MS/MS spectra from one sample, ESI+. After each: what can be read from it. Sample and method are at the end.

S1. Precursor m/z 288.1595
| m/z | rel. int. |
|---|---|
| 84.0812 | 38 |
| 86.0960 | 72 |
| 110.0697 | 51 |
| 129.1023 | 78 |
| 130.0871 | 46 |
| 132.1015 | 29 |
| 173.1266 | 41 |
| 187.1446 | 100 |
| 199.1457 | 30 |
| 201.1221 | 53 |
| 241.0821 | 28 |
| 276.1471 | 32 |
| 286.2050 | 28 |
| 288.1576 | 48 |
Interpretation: Ion formula probably C17H22NO3+. Much of the strong signal is not assigned to this ion. tR 1.7 min.

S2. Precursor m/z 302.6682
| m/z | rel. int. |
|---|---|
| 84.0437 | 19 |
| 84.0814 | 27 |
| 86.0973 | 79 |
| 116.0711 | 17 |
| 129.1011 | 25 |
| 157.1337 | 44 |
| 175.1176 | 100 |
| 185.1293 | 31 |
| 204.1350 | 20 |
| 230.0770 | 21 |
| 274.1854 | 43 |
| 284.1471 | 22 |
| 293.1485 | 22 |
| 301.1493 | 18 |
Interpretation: Low-mass fragments fit 86.0973 C5H12N+, 84.0814 C5H10N+, 84.0437 C4H6NO+. Often a marker: 86.0973 (leucine or isoleucine immonium), 84.0814 (lysine or pipecolate immonium), 84.0437 (glutamate or glutamine fragment); isomers are possible. No confident formula. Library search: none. tR 1.7 min.

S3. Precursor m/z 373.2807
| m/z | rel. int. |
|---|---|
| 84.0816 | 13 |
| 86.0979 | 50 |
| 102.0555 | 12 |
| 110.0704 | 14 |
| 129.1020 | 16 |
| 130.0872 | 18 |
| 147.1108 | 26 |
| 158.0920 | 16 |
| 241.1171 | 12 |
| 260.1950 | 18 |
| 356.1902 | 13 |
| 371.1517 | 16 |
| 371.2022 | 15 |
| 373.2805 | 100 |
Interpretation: Low-mass fragments fit 110.0704 C5H8N3+, 102.0555 C4H8NO2+, 84.0816 C5H10N+. Often a marker: 110.0704 (histidine immonium), 84.0816 (lysine or pipecolate immonium); isomers are possible. No confident formula. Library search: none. tR 1.8 min.

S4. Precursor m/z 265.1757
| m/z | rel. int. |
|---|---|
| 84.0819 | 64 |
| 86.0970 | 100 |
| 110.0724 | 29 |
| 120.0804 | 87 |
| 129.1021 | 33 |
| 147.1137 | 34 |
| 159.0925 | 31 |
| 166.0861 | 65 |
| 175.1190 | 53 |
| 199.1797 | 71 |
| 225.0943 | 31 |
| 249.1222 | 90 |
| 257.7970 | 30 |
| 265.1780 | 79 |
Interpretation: Low-mass fragments fit 86.0970 C5H12N+. Often a marker: 86.0970 (leucine or isoleucine immonium); isomers are possible. No confident formula. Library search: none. tR 1.9 min.

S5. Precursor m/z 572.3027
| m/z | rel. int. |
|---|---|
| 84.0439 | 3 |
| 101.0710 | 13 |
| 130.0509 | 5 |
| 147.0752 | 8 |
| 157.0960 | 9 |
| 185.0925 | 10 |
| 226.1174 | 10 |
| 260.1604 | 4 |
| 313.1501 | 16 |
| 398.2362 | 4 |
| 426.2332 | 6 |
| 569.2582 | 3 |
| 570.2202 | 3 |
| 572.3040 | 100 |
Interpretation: Low-mass fragments fit 147.0752 C5H11N2O3+, 101.0710 C4H9N2O+, 84.0439 C4H6NO+. Often a marker: 84.0439 (glutamate or glutamine fragment); isomers are possible. No confident formula. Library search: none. tR 2.0 min.

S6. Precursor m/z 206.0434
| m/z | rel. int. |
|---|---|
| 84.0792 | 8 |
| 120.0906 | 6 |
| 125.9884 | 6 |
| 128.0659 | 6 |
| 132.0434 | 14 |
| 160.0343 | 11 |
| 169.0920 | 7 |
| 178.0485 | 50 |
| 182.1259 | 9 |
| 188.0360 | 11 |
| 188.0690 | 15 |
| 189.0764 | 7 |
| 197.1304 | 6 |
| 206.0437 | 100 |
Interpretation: Ion formula probably C10H8NO4+. tR 2.0 min.

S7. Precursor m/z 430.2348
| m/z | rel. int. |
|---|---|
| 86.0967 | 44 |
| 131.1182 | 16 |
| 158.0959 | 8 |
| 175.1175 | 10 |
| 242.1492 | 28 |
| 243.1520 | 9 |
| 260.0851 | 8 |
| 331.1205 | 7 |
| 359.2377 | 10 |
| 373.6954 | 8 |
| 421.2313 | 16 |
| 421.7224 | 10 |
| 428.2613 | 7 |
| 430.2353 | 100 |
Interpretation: Low-mass fragments fit 158.0959 C11H12N+, 131.1182 C6H15N2O+, 86.0967 C5H12N+. Often a marker: 86.0967 (leucine or isoleucine immonium); isomers are possible. No confident formula. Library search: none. tR 2.0 min.

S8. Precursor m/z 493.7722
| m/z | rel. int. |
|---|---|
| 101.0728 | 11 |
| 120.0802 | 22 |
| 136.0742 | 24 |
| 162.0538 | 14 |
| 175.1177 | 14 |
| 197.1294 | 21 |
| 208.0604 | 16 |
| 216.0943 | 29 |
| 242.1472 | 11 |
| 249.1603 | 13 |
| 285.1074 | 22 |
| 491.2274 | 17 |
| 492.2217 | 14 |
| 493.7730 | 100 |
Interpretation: Low-mass fragments fit 120.0802 C8H10N+. Often a marker: 120.0802 (phenylalanine immonium); isomers are possible. No confident formula. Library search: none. tR 2.1 min.

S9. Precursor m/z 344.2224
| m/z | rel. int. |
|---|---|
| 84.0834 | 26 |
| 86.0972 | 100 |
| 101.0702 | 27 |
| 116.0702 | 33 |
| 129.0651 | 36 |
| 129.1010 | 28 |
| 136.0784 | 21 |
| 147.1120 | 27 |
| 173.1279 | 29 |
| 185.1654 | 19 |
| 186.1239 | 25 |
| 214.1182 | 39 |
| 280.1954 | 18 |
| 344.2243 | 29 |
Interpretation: Ion formula probably C21H30NO3+. The call may need more than this one scan. Much of the strong signal is not assigned to this ion. tR 2.2 min.

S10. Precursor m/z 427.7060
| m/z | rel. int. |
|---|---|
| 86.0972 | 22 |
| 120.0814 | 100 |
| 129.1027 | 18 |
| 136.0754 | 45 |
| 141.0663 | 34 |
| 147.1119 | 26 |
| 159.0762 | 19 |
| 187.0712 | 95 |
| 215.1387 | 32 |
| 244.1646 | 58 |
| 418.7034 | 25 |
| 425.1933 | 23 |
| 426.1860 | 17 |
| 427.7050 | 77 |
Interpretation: Low-mass fragments fit 147.1119 C6H15N2O2+, 129.1027 C6H13N2O+, 120.0814 C8H10N+, 86.0972 C5H12N+. Often a marker: 120.0814 (phenylalanine immonium), 86.0972 (leucine or isoleucine immonium); isomers are possible. No confident formula. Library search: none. tR 2.2 min.

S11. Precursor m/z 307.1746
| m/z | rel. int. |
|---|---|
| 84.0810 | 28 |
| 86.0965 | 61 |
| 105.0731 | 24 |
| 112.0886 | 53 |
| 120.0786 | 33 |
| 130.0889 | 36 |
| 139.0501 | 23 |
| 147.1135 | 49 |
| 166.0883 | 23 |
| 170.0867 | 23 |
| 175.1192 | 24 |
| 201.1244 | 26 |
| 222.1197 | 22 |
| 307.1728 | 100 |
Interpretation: Low-mass fragments fit 86.0965 C5H12N+, 84.0810 C5H10N+. Often a marker: 86.0965 (leucine or isoleucine immonium), 84.0810 (lysine or pipecolate immonium); isomers are possible. No confident formula. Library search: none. tR 2.3 min.

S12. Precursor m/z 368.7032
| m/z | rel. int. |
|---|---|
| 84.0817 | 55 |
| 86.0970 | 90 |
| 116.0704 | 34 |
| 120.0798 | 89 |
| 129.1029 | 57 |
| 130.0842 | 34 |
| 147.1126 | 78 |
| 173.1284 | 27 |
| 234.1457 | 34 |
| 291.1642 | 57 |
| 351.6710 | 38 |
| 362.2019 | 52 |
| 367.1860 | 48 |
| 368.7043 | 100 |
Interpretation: Low-mass fragments fit 129.1029 C6H13N2O+, 120.0798 C8H10N+, 116.0704 C5H10NO2+, 86.0970 C5H12N+. Often a marker: 120.0798 (phenylalanine immonium), 86.0970 (leucine or isoleucine immonium); isomers are possible. No confident formula. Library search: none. tR 2.3 min.

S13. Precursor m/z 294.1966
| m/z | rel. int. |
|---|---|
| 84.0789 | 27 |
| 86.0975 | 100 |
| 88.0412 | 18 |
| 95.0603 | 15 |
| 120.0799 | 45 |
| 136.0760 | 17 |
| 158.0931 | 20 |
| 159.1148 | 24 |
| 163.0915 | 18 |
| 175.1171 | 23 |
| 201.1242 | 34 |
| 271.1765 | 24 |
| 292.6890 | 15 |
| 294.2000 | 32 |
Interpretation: Low-mass fragments fit 120.0799 C8H10N+, 95.0603 C5H7N2+. Often a marker: 120.0799 (phenylalanine immonium); isomers are possible. No confident formula. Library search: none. tR 2.3 min.

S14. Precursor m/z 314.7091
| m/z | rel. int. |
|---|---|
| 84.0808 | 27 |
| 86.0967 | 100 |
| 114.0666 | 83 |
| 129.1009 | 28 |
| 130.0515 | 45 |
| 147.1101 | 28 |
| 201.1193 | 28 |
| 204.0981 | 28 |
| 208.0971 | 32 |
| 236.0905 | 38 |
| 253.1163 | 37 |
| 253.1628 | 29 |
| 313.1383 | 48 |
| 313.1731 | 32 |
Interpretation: Low-mass fragments fit 86.0967 C5H12N+, 84.0808 C5H10N+. Often a marker: 86.0967 (leucine or isoleucine immonium), 84.0808 (lysine or pipecolate immonium); isomers are possible. No confident formula. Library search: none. tR 2.3 min.

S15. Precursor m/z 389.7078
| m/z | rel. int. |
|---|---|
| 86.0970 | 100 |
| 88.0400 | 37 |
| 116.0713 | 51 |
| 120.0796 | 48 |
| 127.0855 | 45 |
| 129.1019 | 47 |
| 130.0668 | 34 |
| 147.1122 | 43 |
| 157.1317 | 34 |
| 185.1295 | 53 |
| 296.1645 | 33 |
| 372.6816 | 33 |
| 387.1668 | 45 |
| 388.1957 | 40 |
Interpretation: Mass differences fit NH3 to 372.6816. Low-mass fragments fit 147.1122 C6H15N2O2+, 116.0713 C5H10NO2+, 88.0400 C3H6NO2+, 86.0970 C5H12N+. Often a marker: 86.0970 (leucine or isoleucine immonium); isomers are possible. No confident formula. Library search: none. tR 2.3 min.

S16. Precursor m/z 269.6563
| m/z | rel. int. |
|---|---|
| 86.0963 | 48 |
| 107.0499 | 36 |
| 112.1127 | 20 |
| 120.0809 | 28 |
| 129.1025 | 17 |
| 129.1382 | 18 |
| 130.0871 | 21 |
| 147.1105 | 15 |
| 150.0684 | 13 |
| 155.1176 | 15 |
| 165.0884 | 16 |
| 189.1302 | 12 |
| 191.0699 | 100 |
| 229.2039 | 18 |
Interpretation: No confident formula. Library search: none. tR 2.4 min.

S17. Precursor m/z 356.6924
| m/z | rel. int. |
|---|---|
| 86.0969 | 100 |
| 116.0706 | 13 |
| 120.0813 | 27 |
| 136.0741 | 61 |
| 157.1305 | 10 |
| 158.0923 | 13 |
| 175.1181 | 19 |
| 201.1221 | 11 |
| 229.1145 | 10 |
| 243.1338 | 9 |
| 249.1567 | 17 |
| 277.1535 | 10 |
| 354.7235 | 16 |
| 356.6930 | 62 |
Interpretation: Low-mass fragments fit 120.0813 C8H10N+, 116.0706 C5H10NO2+, 86.0969 C5H12N+. Often a marker: 120.0813 (phenylalanine immonium), 86.0969 (leucine or isoleucine immonium); isomers are possible. No confident formula. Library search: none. tR 2.4 min.

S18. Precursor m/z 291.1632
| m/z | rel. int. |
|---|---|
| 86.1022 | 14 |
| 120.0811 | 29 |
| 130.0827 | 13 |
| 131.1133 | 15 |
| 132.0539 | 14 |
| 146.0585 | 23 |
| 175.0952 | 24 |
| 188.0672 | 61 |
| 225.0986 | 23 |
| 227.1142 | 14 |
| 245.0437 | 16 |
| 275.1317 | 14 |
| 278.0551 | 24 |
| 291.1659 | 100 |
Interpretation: Low-mass fragments fit 120.0811 C8H10N+. Often a marker: 120.0811 (phenylalanine immonium); isomers are possible. No confident formula. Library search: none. tR 2.5 min.

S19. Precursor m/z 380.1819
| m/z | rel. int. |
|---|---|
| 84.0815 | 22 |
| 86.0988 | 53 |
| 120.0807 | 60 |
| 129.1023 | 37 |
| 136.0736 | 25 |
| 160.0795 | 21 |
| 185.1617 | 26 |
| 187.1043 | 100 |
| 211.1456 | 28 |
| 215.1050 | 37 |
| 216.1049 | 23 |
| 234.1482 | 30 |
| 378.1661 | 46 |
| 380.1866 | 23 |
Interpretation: Low-mass fragments fit 129.1023 C6H13N2O+, 120.0807 C8H10N+, 84.0815 C5H10N+. Often a marker: 120.0807 (phenylalanine immonium), 84.0815 (lysine or pipecolate immonium); isomers are possible. No confident formula. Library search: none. tR 2.6 min.

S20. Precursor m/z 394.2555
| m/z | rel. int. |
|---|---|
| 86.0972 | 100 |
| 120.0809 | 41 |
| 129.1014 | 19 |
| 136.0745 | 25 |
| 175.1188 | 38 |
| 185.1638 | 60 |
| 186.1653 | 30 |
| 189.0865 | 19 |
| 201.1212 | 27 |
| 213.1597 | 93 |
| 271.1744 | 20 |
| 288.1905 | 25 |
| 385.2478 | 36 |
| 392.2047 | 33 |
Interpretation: Low-mass fragments fit 120.0809 C8H10N+, 86.0972 C5H12N+. Often a marker: 120.0809 (phenylalanine immonium), 86.0972 (leucine or isoleucine immonium); isomers are possible. No confident formula. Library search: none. tR 2.6 min.

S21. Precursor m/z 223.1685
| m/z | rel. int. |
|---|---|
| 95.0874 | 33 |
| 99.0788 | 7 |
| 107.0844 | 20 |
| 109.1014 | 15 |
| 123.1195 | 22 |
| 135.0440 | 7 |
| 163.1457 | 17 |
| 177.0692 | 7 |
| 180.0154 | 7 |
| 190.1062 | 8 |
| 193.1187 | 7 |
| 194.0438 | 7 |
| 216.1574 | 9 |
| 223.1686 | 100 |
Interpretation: Ion formula probably C14H23O2+. tR 2.6 min.

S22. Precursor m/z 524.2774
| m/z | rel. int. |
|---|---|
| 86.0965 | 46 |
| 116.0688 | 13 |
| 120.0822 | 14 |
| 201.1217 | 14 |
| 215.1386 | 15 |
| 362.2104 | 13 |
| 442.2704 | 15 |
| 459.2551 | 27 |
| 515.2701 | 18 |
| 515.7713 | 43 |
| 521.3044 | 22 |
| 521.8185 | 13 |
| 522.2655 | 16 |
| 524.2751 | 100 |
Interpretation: Low-mass fragments fit 86.0965 C5H12N+. Often a marker: 86.0965 (leucine or isoleucine immonium); isomers are possible. No confident formula. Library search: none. tR 2.7 min.

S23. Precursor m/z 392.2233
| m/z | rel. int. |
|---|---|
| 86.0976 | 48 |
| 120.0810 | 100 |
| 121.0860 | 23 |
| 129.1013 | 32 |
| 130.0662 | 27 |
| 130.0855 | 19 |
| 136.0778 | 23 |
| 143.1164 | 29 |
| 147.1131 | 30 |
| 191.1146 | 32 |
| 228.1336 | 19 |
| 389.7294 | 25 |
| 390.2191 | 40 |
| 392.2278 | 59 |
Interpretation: Low-mass fragments fit 120.0810 C8H10N+. Often a marker: 120.0810 (phenylalanine immonium); isomers are possible. No confident formula. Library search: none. tR 3.0 min.

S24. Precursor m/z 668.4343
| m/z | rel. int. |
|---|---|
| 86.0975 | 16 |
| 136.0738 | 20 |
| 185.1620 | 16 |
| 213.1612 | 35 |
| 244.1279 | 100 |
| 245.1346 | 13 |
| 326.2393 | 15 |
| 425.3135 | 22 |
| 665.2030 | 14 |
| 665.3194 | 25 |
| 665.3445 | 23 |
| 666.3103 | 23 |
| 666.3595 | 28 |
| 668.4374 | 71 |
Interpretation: No confident formula. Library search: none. tR 3.0 min.

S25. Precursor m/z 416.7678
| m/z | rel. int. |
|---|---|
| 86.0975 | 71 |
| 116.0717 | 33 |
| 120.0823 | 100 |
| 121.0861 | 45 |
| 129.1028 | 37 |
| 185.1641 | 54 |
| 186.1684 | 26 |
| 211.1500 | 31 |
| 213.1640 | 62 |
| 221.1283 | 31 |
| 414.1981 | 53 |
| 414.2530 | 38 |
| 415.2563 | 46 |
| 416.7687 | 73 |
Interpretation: Low-mass fragments fit 129.1028 C6H13N2O+. No confident formula. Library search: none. tR 3.1 min.

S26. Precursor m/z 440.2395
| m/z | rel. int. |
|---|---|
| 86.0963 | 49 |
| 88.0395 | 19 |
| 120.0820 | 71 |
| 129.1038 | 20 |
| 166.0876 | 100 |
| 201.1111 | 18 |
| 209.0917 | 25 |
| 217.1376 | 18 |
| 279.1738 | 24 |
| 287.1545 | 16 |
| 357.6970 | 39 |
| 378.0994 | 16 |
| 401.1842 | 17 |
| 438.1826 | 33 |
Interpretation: Low-mass fragments fit 88.0395 C3H6NO2+, 86.0963 C5H12N+. Often a marker: 86.0963 (leucine or isoleucine immonium); isomers are possible. No confident formula. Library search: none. tR 3.5 min.

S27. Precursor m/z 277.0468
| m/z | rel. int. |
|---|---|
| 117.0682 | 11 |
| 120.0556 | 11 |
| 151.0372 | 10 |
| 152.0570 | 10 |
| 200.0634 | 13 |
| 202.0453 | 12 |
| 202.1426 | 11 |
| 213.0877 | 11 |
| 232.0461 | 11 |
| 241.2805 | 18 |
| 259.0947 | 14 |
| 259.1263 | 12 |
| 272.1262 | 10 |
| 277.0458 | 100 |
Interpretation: The ion is C15H10NaO4+. This ion alone may not settle the call. tR 3.7 min.

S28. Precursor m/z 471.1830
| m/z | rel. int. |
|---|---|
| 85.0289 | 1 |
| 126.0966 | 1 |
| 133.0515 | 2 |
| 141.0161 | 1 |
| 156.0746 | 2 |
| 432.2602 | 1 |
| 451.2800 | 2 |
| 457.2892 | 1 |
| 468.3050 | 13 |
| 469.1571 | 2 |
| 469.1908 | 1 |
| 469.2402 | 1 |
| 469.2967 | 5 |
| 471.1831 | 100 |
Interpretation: Ion formula probably C20H32NaO11+. This ion alone may not settle the call. tR 4.2 min.

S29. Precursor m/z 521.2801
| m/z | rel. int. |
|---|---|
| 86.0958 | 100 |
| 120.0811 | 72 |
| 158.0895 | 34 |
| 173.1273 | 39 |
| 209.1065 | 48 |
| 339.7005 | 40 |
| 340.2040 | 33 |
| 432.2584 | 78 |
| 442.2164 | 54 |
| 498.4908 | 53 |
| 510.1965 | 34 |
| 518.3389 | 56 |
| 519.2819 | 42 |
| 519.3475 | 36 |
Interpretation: Low-mass fragments fit 120.0811 C8H10N+, 86.0958 C5H12N+. Often a marker: 120.0811 (phenylalanine immonium), 86.0958 (leucine or isoleucine immonium); isomers are possible. No confident formula. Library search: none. tR 4.5 min.

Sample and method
Organism: Mus musculus
MS platform: maXis
Preparation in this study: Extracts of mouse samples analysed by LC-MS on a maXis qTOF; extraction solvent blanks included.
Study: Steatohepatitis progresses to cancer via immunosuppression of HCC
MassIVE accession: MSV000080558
